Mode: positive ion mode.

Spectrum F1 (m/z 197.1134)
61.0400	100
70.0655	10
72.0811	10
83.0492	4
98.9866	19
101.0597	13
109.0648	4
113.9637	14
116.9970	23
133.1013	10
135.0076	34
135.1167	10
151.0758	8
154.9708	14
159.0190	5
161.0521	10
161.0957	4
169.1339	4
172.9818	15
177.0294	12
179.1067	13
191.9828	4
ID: Low-mass fragments fit 101.0597 C5H9O2+. Formula: undetermined. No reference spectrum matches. tR 567 s.

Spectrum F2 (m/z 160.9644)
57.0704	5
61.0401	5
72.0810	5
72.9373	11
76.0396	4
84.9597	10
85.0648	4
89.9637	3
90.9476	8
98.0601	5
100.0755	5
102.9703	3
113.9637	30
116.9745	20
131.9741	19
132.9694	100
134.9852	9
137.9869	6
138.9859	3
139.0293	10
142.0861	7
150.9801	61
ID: Losses from the precursor: CO to 132.9694, CO2 to 116.9745. Formula: undetermined. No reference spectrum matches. tR 572 s.

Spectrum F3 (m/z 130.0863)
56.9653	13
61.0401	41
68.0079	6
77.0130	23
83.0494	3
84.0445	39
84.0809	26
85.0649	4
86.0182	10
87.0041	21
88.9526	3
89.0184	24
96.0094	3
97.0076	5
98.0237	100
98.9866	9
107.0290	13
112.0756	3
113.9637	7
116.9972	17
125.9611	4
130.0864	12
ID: Likely formula C6H11NO2 ([M+H]+, ion C6H12NO2+). Some main peaks are unassigned, so the spectrum may be mixed. tR 581 s.

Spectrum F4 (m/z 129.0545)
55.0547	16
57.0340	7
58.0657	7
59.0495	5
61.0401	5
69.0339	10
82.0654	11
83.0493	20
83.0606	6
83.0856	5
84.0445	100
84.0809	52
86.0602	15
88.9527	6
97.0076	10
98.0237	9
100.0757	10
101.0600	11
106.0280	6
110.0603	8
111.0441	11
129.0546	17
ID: Losses from the precursor: H2O to 111.0441, CO to 101.0600, CH2O2 to 83.0493, C2H2O3 to 55.0547. Low-mass fragments fit 111.0441 C6H7O2+, 101.0600 C5H9O2+, 98.0237 C4H4NO2+, 84.0445 C4H6NO+, 83.0606 C4H7N2+, 83.0493 C5H7O+, 69.0339 C4H5O+, 57.0340 C3H5O+, 55.0547 C4H7+. Commonly read as 84.0445 (glutamate or glutamine fragment), though other structures fit. Formula: undetermined. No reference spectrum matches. tR 581 s.

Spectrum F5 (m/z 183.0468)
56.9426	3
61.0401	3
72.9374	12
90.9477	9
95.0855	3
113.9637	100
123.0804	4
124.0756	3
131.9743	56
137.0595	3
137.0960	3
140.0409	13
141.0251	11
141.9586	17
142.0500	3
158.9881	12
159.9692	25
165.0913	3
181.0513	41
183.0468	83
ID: Probably not a sample metabolite as such: iron adduct ion, FeC8H15O+. Estimated probability 0.73. tR 588 s.

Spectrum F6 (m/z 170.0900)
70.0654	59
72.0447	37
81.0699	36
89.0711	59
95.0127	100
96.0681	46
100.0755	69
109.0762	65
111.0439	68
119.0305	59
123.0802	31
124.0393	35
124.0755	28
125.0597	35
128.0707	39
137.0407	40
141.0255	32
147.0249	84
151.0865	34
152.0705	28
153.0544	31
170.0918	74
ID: Low-mass fragments fit 89.0711 C3H9N2O+, 72.0447 C3H6NO+, 70.0654 C4H8N+. Commonly read as 70.0654 (proline immonium), though other structures fit. Formula: undetermined. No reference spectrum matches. tR 591 s.

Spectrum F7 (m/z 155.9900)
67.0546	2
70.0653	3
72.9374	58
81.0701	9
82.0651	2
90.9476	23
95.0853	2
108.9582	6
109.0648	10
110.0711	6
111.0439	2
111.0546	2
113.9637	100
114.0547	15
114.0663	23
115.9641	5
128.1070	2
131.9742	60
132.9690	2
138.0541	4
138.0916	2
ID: Likely inorganic or metal-containing ion. Estimated probability 0.80. tR 593 s.

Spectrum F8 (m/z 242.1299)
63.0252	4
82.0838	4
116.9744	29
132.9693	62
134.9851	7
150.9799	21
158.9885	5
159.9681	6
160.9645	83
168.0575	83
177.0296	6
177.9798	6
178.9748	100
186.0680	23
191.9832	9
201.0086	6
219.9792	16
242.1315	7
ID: Ion formula probably C13H21ClNO+. Some main peaks are unassigned, so the spectrum may be mixed. tR 597 s.

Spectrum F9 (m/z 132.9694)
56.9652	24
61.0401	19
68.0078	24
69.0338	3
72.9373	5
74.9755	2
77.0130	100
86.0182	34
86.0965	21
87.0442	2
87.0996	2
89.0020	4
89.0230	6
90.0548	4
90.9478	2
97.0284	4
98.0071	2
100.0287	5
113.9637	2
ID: Formula: undetermined. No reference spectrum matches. tR 597 s.

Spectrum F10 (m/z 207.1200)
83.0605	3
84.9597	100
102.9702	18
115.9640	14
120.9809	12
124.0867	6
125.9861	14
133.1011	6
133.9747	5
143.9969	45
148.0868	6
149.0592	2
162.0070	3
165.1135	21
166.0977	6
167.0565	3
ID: Low-mass fragments fit 133.1011 C10H13+, 124.0867 C6H10N3+. Formula: undetermined. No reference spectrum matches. tR 609 s.

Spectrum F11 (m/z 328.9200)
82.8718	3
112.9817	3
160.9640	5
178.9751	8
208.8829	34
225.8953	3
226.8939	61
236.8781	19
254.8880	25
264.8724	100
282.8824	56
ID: Likely inorganic or metal-containing ion. Estimated probability 0.80. tR 615 s.

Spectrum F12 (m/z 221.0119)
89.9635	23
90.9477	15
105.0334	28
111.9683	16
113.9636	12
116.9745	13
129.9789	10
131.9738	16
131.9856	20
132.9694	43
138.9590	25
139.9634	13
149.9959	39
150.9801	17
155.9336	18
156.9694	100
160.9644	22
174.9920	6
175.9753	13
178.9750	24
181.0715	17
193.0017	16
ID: Likely inorganic or metal-containing ion. Estimated probability 0.80. tR 623 s.

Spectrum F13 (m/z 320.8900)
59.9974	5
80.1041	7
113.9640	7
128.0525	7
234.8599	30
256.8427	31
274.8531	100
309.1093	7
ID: Likely inorganic or metal-containing ion. Estimated probability 0.80. tR 625 s.

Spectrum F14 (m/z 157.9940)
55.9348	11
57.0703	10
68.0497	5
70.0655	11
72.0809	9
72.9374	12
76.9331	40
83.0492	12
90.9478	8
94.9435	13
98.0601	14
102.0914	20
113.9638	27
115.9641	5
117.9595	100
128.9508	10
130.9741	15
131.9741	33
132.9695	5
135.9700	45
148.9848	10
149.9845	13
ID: Likely inorganic or metal-containing ion. Estimated probability 0.80. tR 625 s.

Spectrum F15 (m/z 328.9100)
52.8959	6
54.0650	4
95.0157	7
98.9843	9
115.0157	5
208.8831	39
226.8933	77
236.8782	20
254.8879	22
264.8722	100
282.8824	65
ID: Likely inorganic or metal-containing ion. Estimated probability 0.80. tR 631 s.

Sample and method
Mass spectrometer: Q Exactive
Study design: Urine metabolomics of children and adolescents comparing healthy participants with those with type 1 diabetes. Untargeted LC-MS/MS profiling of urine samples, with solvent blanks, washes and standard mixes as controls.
Run type: blank
Method: C18 RP-UHPLC positive mode, Q Exactive
Title: SEED Grants - - Urine
